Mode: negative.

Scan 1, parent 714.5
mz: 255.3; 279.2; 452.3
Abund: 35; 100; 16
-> Ion formula probably C39H73NO8P-. This spectrum alone may not be enough to confirm it.

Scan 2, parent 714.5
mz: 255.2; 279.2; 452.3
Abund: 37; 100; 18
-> Ion formula probably C39H73NO8P-. This spectrum alone may not be enough to confirm it.

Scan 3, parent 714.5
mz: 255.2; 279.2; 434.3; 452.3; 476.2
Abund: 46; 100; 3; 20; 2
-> Ion formula probably C39H73NO8P-. This spectrum alone may not be enough to confirm it.

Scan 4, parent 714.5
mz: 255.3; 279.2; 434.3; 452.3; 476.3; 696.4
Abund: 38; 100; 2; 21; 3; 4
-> Ion formula probably C39H73NO8P-. This spectrum alone may not be enough to confirm it.

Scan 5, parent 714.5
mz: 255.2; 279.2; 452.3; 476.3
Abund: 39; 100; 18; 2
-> Ion formula probably C39H73NO8P-. This spectrum alone may not be enough to confirm it.

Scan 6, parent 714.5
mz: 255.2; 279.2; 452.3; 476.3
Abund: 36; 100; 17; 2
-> Ion formula probably C39H73NO8P-. This spectrum alone may not be enough to confirm it.

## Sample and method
Mass spectrometer: LTQ-FT
